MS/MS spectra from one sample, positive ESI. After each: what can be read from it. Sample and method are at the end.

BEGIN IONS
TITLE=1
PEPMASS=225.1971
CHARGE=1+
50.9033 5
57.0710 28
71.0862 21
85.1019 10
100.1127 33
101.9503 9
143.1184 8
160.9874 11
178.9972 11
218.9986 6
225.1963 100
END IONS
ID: Low-mass fragments fit 100.1127 C6H14N+, 85.1019 C6H13+, 71.0862 C5H11+, 57.0710 C4H9+. RT = 3240 s

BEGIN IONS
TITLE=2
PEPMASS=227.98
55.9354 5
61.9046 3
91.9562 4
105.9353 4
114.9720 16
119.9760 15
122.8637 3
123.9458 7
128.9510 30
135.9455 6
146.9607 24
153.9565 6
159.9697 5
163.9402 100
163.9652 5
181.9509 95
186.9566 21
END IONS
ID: Likely inorganic or metal-containing ion. Estimated probability 0.80. RT = 3241 s

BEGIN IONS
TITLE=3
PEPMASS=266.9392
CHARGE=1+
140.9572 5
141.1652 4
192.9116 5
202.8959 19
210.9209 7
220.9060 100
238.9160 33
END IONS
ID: Likely inorganic or metal-containing ion. Estimated probability 0.80. RT = 3241 s

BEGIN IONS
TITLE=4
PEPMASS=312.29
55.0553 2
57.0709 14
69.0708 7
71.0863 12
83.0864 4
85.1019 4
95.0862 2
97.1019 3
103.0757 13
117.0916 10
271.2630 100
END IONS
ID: Low-mass fragments fit 71.0863 C5H11+, 69.0708 C5H9+, 57.0709 C4H9+. RT = 3241 s

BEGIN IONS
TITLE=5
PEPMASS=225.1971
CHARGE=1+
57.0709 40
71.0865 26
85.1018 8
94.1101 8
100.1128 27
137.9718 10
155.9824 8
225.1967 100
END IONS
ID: Low-mass fragments fit 100.1128 C6H14N+, 85.1018 C6H13+, 71.0865 C5H11+, 57.0709 C4H9+. RT = 3242 s

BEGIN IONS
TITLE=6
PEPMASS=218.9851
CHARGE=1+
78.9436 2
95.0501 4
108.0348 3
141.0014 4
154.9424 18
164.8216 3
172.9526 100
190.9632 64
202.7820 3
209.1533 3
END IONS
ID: Likely inorganic or metal-containing ion. Estimated probability 0.80. RT = 3243 s

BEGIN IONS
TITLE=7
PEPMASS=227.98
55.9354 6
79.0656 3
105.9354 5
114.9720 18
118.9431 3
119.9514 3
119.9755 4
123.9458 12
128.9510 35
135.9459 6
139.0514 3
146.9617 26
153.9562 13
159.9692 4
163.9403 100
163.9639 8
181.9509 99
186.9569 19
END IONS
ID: Likely inorganic or metal-containing ion. Estimated probability 0.80. RT = 3243 s

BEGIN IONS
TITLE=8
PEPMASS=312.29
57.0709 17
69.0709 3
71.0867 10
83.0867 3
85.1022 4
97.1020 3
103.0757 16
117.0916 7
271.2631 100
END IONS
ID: Low-mass fragments fit 71.0867 C5H11+, 57.0709 C4H9+. RT = 3243 s

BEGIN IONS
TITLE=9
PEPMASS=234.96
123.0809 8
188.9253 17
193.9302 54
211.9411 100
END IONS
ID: Likely inorganic or metal-containing ion. Estimated probability 0.80. RT = 3243 s

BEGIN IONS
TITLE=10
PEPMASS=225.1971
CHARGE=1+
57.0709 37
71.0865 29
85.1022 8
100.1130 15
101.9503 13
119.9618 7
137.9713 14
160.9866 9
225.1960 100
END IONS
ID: Low-mass fragments fit 100.1130 C6H14N+, 85.1022 C6H13+, 71.0865 C5H11+, 57.0709 C4H9+. RT = 3243 s

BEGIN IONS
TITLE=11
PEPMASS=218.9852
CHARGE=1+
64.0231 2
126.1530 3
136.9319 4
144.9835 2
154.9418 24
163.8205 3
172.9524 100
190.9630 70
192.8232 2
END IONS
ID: Likely inorganic or metal-containing ion. Estimated probability 0.80. RT = 3244 s

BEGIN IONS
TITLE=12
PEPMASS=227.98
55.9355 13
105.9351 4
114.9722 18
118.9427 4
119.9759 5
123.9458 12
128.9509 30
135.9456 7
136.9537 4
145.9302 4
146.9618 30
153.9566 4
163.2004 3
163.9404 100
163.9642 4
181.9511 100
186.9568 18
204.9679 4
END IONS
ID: Likely inorganic or metal-containing ion. Estimated probability 0.80. RT = 3244 s

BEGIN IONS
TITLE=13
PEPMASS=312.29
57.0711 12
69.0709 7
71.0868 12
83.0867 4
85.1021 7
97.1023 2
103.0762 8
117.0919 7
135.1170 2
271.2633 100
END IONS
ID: Low-mass fragments fit 85.1021 C6H13+, 71.0868 C5H11+, 69.0709 C5H9+, 57.0711 C4H9+. RT = 3245 s

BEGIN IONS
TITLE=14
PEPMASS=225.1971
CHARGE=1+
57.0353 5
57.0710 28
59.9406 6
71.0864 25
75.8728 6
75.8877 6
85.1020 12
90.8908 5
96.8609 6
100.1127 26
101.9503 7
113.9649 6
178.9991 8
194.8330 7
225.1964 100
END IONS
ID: Low-mass fragments fit 100.1127 C6H14N+, 85.1020 C6H13+, 71.0864 C5H11+, 57.0710 C4H9+, 57.0353 C3H5O+. RT = 3245 s

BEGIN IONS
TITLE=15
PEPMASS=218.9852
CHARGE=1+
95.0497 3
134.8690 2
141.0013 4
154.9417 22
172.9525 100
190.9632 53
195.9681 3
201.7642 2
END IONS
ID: Likely inorganic or metal-containing ion. Estimated probability 0.80. RT = 3245 s

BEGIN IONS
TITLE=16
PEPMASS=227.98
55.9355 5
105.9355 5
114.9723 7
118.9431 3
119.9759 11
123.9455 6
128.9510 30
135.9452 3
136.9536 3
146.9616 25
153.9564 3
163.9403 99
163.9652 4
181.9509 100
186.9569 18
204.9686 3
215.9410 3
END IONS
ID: Likely inorganic or metal-containing ion. Estimated probability 0.80. RT = 3246 s

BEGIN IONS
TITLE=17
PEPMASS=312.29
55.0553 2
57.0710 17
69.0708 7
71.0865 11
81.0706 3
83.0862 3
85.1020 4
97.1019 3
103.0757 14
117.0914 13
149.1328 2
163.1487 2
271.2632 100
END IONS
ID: Low-mass fragments fit 71.0865 C5H11+, 69.0708 C5H9+, 57.0710 C4H9+. RT = 3246 s

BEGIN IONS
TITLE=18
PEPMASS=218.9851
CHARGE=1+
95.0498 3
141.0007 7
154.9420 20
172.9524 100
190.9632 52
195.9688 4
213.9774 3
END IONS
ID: Likely inorganic or metal-containing ion. Estimated probability 0.80. RT = 3247 s

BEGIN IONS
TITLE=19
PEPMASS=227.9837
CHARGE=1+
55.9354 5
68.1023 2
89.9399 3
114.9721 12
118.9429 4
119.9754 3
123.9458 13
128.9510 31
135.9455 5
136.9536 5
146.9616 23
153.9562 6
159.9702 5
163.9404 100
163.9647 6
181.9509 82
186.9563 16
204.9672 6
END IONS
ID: Likely inorganic or metal-containing ion. Estimated probability 0.80. RT = 3247 s

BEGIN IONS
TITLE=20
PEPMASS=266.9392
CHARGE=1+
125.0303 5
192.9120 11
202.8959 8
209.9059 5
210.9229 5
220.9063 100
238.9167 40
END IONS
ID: Likely inorganic or metal-containing ion. Estimated probability 0.80. RT = 3247 s

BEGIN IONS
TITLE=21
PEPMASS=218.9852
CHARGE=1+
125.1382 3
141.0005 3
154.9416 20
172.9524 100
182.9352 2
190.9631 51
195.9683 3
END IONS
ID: Likely inorganic or metal-containing ion. Estimated probability 0.80. RT = 3248 s

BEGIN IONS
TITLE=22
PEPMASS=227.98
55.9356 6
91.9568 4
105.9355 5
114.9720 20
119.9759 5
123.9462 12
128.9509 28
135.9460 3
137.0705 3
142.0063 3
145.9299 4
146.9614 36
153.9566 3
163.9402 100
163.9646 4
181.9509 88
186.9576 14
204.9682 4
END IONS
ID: Likely inorganic or metal-containing ion. Estimated probability 0.80. RT = 3249 s

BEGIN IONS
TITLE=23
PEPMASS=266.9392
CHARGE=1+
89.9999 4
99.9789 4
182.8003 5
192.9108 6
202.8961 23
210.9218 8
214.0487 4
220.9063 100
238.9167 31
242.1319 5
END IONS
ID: Likely inorganic or metal-containing ion. Estimated probability 0.80. RT = 3249 s

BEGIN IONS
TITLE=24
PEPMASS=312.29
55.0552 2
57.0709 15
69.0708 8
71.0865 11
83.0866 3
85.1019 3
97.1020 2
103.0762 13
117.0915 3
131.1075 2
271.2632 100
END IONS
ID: Low-mass fragments fit 71.0865 C5H11+, 69.0708 C5H9+, 57.0709 C4H9+. RT = 3249 s

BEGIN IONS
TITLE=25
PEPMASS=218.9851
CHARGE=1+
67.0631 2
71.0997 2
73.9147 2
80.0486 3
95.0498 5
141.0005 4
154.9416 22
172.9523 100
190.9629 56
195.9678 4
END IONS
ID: Likely inorganic or metal-containing ion. Estimated probability 0.80. RT = 3250 s

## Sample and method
Organism: Streptomyces coelicolor
Acquired on: Diones UltiMate 3000
Preparation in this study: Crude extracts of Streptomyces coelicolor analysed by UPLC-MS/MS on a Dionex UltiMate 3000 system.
Study: Streptomyces data August 2019
Tags: Streptomyces
Accession: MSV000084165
